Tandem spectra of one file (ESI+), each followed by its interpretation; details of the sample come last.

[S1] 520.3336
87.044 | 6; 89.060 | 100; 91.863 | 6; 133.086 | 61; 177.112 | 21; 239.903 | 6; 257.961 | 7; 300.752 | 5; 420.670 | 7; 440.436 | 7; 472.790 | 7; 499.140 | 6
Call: [M+NH4]+ of C22H46O12, probably undecaethylene glycol, OCCOCCOCCOCCOCCOCCOCCOCCOCCOCCOCCO. Class: Organooxygen compounds. Confidence 0.86. Eluted at 8.7 min.
Assigned peaks: 177.112 C8H17O4+ (*CCOCCOCCOCCO); 133.086 C6H13O3+ (*CCOCCOCCO); 89.060 C4H9O2+ (*CCOCCO); 87.044 C4H7O2+
Chance of each structure for C22H46O12 [M+NH4]+: undecaethylene glycol, OCCOCCOCCOCCOCCOCCOCCOCCOCCOCCOCCO 0.86; something else 0.14

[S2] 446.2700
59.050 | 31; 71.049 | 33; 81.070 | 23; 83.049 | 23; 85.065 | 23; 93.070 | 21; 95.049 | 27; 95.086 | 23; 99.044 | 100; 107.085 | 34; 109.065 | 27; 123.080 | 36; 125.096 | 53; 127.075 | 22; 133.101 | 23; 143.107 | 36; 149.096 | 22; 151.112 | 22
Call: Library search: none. Tentative formulas, best first: C29H36NO3+ 0.31. By mass alone: 151.112 C10H15O+, 149.096 C10H13O+, 143.107 C8H15O2+, 133.101 C10H13+, 127.075 C7H11O2+, 125.096 C8H13O+, 123.080 C8H11O+, 109.065 C7H9O+, 107.085 C8H11+, 99.044 C5H7O2+, 95.086 C7H11+, 95.049 C6H7O+, 93.070 C7H9+, 85.065 C5H9O+, 83.049 C5H7O+, 81.070 C6H9+, 71.049 C4H7O+, 59.050 C3H7O+. Eluted at 2.9 min.

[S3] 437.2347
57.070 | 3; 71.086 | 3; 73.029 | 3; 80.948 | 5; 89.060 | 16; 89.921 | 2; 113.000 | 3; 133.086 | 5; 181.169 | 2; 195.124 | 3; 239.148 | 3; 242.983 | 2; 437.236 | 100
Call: Tentative composition C18H38NaO10+. Another ion of the same compound would help confirm this. Confidence 0.52. Eluted at 6.0 min.
Assigned peaks: 437.236 C18H38NaO10+ precursor; 239.148 C10H23O6+ loss of C8H15NaO4; 195.124 C8H19O5+; 133.086 C6H13O3+; 89.060 C4H9O2+; 73.029 C3H5O2+; 71.086 C5H11+; 57.070 C4H9+

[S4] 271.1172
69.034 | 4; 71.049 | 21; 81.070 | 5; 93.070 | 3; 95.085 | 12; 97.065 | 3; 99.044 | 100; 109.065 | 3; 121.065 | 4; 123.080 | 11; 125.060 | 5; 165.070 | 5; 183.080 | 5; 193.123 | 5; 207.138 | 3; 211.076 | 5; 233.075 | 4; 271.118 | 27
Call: Ion C13H19O6+, likely [M+H]+ of C13H18O6; structure open. A better scan would help confirm this. Confidence 0.88. Eluted at 2.5 min.
Assigned peaks: 271.118 C13H19O6+ precursor; 193.123 C12H17O2+ loss of CH2O4; 125.060 C7H9O2+ loss of C6H10O4; 123.080 C8H11O+ loss of C5H8O5; 99.044 C5H7O2+ loss of C8H12O4; 95.085 C7H11+ loss of C6H8O6; 81.070 C6H9+ loss of C7H10O6; 71.049 C4H7O+
Chance of each structure for C13H18O6 [M+H]+: trimethyl hept-3-yne-1,1,7-tricarboxylate, COC(=O)CCCC#CCC(C(=O)OC)C(=O)OC 0.06; CC=C1C(OC)OC=C(C(=O)OC)C1CC(=O)OC 0.05; COC(=O)C12CC(=O)CC(CC(=O)C1)C2(OC)OC 0.04; something else 0.85

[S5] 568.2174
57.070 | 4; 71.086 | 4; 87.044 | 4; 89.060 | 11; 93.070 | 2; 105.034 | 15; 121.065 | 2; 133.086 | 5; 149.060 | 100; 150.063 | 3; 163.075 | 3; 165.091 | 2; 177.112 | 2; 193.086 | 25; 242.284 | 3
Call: Ion C30H34NO10+, likely [M+NH4]+ of C30H30O10; structure open. Confidence 0.89. Eluted at 4.5 min.
Assigned peaks: 193.086 C11H13O3+; 149.060 C9H9O2+; 133.086 C6H13O3+; 105.034 C7H5O+; 89.060 C4H9O2+; 87.044 C4H7O2+; 71.086 C5H11+
Chance of each structure for C30H30O10 [M+NH4]+: O=C(OCCOCCOC(=O)c1ccccc1C(=O)OCCOCCOC(=O)c1ccccc1)c1ccccc1 (in silico) 0.18; something else 0.82

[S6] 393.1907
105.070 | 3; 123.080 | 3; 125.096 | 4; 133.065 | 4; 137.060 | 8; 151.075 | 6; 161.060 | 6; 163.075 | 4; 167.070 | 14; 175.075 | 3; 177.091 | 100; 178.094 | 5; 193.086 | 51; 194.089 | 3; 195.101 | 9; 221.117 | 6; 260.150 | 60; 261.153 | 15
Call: Ion C21H29O7+, likely [M+H]+ of C21H28O7; structure open. Confidence 0.72. Eluted at 2.2 min.
Assigned peaks: 221.117 C13H17O3+ loss of C8H12O4; 195.101 C11H15O3+ loss of C10H14O4; 193.086 C11H13O3+; 177.091 C11H13O2+; 167.070 C9H11O3+; 161.060 C10H9O2+; 151.075 C9H11O2+; 137.060 C8H9O2+; 125.096 C8H13O+

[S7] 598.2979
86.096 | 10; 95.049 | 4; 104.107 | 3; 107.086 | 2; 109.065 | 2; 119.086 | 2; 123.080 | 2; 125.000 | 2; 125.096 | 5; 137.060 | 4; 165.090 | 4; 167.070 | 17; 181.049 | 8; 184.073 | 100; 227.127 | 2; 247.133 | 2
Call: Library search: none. Tentative formulas, best first: C26H49NO12P+ 0.29. By mass alone: 86.096 C5H12N+. Eluted at 2.7 min.

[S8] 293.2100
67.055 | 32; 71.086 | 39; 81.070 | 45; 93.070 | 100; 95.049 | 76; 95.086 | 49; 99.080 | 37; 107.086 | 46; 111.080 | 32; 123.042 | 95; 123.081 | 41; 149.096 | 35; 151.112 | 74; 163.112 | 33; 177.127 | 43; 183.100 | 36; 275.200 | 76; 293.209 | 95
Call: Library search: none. Formula: undetermined. Neutral losses: H2O to 275.200. By mass alone: 163.112 C11H15O+, 151.112 C10H15O+, 149.096 C10H13O+, 123.081 C8H11O+, 111.080 C7H11O+, 107.086 C8H11+, 99.080 C6H11O+, 95.086 C7H11+, 95.049 C6H7O+, 93.070 C7H9+, 81.070 C6H9+, 71.086 C5H11+, 67.055 C5H7+. Eluted at 3.6 min.

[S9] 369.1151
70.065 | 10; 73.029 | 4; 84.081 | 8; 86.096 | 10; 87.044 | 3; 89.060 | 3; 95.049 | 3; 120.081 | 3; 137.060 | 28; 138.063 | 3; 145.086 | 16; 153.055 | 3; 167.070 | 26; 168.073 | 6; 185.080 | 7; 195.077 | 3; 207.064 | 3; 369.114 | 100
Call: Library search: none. Formula: undetermined. By mass alone: 153.055 C8H9O3+, 145.086 C7H13O3+, 120.081 C8H10N+, 95.049 C6H7O+, 89.060 C4H9O2+, 87.044 C4H7O2+, 86.096 C5H12N+, 84.081 C5H10N+, 73.029 C3H5O2+, 70.065 C4H8N+. Commonly read as 86.096 (leucine or isoleucine immonium), 84.081 (lysine or pipecolate immonium), 70.065 (proline immonium), though other structures fit. Eluted at 1.6 min.

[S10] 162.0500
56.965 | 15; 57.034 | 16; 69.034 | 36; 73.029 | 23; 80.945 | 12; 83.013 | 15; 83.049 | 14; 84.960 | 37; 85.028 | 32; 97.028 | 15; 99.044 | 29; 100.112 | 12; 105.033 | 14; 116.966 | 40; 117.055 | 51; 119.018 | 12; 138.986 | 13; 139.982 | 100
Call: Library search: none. Formula: undetermined. Eluted at 1.5 min.

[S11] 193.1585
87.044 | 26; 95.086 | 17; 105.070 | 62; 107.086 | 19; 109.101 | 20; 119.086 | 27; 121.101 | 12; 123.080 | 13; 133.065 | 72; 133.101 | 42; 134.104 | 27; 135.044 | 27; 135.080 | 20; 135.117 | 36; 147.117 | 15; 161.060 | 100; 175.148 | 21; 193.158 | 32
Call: The ion is C13H21O+. Confidence 1.00. Eluted at 2.2 min.
Assigned peaks: 193.158 C13H21O+ precursor; 175.148 C13H19+ loss of H2O; 147.117 C11H15+ loss of C2H6O; 135.117 C10H15+ loss of C3H6O; 135.080 C9H11O+ loss of C4H10; 133.101 C10H13+ loss of C3H8O; 123.080 C8H11O+ loss of C5H10; 121.101 C9H13+ loss of C4H8O; 119.086 C9H11+ loss of C4H10O; 109.101 C8H13+ loss of C5H8O; 107.086 C8H11+ loss of C5H10O; 105.070 C8H9+ loss of C5H12O; 95.086 C7H11+ loss of C6H10O

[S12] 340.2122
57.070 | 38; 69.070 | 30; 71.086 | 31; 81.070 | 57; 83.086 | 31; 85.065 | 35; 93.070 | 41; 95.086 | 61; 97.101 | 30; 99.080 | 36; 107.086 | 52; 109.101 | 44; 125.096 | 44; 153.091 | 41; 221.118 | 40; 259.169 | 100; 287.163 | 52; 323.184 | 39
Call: The ion is C18H30NO5+. A better scan would help confirm this. Confidence 0.96. Eluted at 3.9 min.
Assigned peaks: 323.184 C18H27O5+ loss of NH3; 287.163 C18H23O3+ loss of 2 H2O + NH3; 259.169 C17H23O2+ loss of CH7NO3; 221.118 C13H17O3+ loss of C5H13NO2; 153.091 C9H13O2+ loss of C9H17NO3; 125.096 C8H13O+; 109.101 C8H13+; 107.086 C8H11+; 99.080 C6H11O+; 97.101 C7H13+; 95.086 C7H11+; 93.070 C7H9+; 85.065 C5H9O+; 83.086 C6H11+; 81.070 C6H9+; 71.086 C5H11+; 69.070 C5H9+; 57.070 C4H9+

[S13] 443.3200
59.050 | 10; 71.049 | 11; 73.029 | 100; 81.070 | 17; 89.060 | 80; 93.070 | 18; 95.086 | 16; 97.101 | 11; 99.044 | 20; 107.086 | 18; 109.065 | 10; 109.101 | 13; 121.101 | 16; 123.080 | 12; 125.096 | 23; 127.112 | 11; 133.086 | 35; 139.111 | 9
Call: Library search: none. Formula: undetermined. By mass alone: 133.086 C6H13O3+, 127.112 C8H15O+, 125.096 C8H13O+, 123.080 C8H11O+, 121.101 C9H13+, 109.101 C8H13+, 109.065 C7H9O+, 107.086 C8H11+, 99.044 C5H7O2+, 97.101 C7H13+, 95.086 C7H11+, 93.070 C7H9+, 89.060 C4H9O2+, 81.070 C6H9+, 73.029 C3H5O2+, 71.049 C4H7O+, 59.050 C3H7O+. Commonly read as 133.086 (polyethylene glycol unit), 89.060 (polyethylene glycol unit), though other structures fit. Eluted at 3.8 min.

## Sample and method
Source given for the study: environmental samples
MS platform: Q Exactive
Preparation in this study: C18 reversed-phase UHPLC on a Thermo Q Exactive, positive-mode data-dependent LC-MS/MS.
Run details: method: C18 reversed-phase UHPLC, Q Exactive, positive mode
Data set: EMP 500 Metabolomics
MassIVE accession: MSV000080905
